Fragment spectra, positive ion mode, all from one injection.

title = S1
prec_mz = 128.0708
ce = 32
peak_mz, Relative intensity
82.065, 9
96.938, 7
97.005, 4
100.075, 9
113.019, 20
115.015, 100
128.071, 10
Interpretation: Ion formula C6H10NO2+; adduct and structure open. This scan alone may not settle the call. Much of the strong signal is not assigned to this ion. The spectrum may be mixed. RT 11.7 min.

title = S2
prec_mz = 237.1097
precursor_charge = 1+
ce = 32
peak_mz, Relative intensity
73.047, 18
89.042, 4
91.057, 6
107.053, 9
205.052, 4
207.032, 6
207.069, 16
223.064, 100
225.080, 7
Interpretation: Likely siloxane background ion. Estimated probability 0.95. The spectrum may be mixed. RT 11.6 min.

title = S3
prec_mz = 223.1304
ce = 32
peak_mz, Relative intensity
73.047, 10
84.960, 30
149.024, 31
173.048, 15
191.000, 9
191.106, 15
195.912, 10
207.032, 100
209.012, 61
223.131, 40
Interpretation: Likely siloxane background ion. Estimated probability 0.95. The spectrum may be mixed. RT 11.7 min.

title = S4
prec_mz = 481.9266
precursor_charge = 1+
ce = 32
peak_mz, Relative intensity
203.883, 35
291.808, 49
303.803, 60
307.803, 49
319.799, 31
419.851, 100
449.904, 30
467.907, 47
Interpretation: Likely inorganic or metal-containing ion. Estimated probability 0.80. RT 11.7 min.

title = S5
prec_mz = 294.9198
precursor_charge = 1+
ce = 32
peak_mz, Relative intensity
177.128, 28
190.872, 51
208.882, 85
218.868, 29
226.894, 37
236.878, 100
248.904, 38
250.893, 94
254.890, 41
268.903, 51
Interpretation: Likely inorganic or metal-containing ion. Estimated probability 0.80. The spectrum may be mixed. RT 11.7 min.

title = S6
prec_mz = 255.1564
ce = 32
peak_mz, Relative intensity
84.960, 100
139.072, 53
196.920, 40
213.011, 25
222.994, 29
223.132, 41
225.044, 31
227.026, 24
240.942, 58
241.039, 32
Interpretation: Unassigned. RT 11.7 min.

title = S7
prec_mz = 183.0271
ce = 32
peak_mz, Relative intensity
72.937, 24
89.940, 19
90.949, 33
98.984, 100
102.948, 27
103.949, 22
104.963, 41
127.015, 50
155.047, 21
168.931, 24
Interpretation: Likely inorganic or metal-containing ion. Estimated probability 0.80. The spectrum may be mixed. RT 11.6 min.

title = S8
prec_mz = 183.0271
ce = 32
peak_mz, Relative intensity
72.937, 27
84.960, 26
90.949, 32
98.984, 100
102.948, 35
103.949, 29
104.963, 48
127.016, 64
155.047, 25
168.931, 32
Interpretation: Likely inorganic or metal-containing ion. Estimated probability 0.80. The spectrum may be mixed. RT 11.7 min.

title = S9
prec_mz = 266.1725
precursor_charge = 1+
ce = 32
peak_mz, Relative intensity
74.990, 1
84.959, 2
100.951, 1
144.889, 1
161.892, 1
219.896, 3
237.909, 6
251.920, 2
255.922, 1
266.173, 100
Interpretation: Ion formula C13H25NNaO3+; adduct and structure open. Another ion of the same compound would help confirm this. RT 11.7 min.

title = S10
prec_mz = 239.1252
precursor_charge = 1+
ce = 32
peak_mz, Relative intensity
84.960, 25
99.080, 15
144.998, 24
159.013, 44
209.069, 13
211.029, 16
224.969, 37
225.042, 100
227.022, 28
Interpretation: Likely siloxane background ion. Estimated probability 0.95. The spectrum may be mixed. RT 11.6 min.

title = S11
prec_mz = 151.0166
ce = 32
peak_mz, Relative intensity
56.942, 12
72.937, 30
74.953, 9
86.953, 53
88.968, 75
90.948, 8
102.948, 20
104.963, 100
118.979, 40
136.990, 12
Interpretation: Likely inorganic or metal-containing ion. Estimated probability 0.80. The spectrum may be mixed. RT 11.7 min.

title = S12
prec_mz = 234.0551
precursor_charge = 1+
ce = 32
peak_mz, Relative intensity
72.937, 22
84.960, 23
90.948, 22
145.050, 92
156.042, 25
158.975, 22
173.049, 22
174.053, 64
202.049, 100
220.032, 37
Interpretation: Fragments with one fitting formula: 145.050 C6H9O4+. RT 11.6 min.

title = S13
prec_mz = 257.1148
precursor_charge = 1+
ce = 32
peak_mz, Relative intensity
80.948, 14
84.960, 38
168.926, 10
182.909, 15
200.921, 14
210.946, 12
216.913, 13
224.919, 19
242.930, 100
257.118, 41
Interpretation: Likely inorganic or metal-containing ion. Estimated probability 0.80. The spectrum may be mixed. RT 11.7 min.

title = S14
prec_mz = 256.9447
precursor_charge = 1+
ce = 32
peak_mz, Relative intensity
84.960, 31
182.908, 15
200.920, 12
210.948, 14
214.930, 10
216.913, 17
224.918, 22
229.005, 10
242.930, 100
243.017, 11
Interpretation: Likely inorganic or metal-containing ion. Estimated probability 0.80. The spectrum may be mixed. RT 11.6 min.

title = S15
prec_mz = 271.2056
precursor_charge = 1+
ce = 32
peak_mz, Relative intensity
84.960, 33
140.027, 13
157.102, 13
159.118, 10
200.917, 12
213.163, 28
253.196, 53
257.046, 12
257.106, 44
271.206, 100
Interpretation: Ion formula C19H27O+; adduct and structure open. The spectrum may be mixed. RT 11.7 min.

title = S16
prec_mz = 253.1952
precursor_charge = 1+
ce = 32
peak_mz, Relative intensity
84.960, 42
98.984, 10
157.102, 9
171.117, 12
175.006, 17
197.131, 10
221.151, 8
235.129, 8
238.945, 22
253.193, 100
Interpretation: Fragments with one fitting formula: 171.117 C13H15+, 157.102 C12H13+. The spectrum may be mixed. RT 11.7 min.

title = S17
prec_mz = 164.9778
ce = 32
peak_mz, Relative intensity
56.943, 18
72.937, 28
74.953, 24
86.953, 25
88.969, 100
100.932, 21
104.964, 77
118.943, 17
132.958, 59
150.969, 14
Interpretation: Likely inorganic or metal-containing ion. Estimated probability 0.80. The spectrum may be mixed. RT 11.7 min.

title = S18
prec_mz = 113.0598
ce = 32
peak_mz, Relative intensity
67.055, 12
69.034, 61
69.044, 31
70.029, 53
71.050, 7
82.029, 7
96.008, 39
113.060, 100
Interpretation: Ion formula C6H9O2+; adduct and structure open. RT 11.6 min.

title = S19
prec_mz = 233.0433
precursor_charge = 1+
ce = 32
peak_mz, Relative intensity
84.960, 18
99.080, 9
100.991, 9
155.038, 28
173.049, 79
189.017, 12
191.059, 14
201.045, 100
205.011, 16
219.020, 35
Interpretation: Not annotated. The spectrum may be mixed. RT 11.6 min.

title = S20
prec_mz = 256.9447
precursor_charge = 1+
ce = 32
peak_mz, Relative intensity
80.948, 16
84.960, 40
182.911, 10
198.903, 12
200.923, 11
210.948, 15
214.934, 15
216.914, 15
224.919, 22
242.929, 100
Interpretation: Likely inorganic or metal-containing ion. Estimated probability 0.80. The spectrum may be mixed. RT 11.7 min.

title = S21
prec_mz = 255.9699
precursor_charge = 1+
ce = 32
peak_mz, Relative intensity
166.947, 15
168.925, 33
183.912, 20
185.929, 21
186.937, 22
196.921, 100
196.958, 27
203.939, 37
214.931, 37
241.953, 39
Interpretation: Likely inorganic or metal-containing ion. Estimated probability 0.80. RT 11.6 min.

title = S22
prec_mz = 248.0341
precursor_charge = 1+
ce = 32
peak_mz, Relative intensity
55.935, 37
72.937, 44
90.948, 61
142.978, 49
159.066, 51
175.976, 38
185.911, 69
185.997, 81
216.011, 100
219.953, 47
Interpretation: Likely inorganic or metal-containing ion. Estimated probability 0.80. RT 11.7 min.

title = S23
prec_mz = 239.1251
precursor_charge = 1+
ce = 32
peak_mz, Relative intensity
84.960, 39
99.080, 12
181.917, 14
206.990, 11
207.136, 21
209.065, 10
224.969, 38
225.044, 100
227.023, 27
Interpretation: Likely siloxane background ion. Estimated probability 0.95. The spectrum may be mixed. RT 11.7 min.

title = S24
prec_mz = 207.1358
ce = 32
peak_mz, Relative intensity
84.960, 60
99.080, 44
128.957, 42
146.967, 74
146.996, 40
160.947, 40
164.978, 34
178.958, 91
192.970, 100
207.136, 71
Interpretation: Best ion formula, uncertain: C11H20NaO2+. Another ion of the same compound would help confirm this. Much of the strong signal is not assigned to this ion. The spectrum may be mixed. RT 11.7 min.

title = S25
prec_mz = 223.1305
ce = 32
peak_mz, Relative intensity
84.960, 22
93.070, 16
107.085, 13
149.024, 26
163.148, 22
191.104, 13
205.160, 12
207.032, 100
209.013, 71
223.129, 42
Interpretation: Likely siloxane background ion. This scan alone may not settle the call. Estimated probability 0.93. The spectrum may be mixed. RT 11.6 min.

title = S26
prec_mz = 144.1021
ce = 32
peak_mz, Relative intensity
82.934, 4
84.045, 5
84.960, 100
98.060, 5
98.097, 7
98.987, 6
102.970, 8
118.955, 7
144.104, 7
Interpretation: Best ion formula, uncertain: C7H14NO2+. This spectrum alone may not be enough to confirm it. Much of the strong signal is not assigned to this ion. The spectrum may be mixed. RT 11.7 min.

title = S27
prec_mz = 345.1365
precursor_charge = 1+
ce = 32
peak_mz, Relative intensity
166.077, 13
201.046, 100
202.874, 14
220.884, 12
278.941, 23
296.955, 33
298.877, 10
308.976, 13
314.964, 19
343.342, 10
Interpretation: Ion formula C19H22ClN2O2+; adduct and structure open. This scan alone may not settle the call. The spectrum may be mixed. RT 11.6 min.

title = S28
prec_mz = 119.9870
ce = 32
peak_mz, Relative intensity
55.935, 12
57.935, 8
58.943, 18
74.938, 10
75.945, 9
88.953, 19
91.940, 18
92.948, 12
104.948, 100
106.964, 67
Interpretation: Likely inorganic or metal-containing ion. Estimated probability 0.80. The spectrum may be mixed. RT 11.6 min.

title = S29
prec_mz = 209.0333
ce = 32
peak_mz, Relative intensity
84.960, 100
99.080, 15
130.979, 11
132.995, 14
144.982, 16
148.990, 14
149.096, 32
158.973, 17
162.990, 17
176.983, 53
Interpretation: Likely inorganic or metal-containing ion. Estimated probability 0.80. The spectrum may be mixed. RT 11.7 min.

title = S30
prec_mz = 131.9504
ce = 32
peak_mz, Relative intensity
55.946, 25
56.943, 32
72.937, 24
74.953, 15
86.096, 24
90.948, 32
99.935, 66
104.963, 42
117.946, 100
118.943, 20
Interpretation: Likely inorganic or metal-containing ion. Estimated probability 0.80. The spectrum may be mixed. RT 11.7 min.

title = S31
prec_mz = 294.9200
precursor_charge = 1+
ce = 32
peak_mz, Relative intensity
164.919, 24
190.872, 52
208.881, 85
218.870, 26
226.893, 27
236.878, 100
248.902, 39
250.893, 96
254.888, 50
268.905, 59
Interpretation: Likely inorganic or metal-containing ion. Estimated probability 0.80. RT 11.6 min.

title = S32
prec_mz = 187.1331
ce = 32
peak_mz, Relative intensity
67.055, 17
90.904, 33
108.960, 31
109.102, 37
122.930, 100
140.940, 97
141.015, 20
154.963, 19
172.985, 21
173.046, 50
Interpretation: Best ion formula, uncertain: C10H19O3+. Much of the strong signal is not assigned to this ion. The spectrum may be mixed. RT 11.7 min.

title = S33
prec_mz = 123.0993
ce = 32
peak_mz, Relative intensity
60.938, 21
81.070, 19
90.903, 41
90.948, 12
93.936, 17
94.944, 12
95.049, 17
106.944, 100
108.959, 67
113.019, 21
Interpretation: No confident match or formula. The spectrum may be mixed. RT 11.7 min.

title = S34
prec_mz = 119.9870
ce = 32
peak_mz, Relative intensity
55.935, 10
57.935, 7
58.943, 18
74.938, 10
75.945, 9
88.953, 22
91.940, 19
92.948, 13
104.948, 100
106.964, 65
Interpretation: Likely inorganic or metal-containing ion. Estimated probability 0.80. The spectrum may be mixed. RT 11.7 min.

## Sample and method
Species: Homo sapiens
MS platform: Thermo Q Exactive HF-X Orbitrap
Run type: standard
Material: NIST SRM 1950 blood plasma
Sample: chromatography: Reversed phase; Acquity UPLC HSS T3 C18 (100 x 2.1mm, 1.8um)
Data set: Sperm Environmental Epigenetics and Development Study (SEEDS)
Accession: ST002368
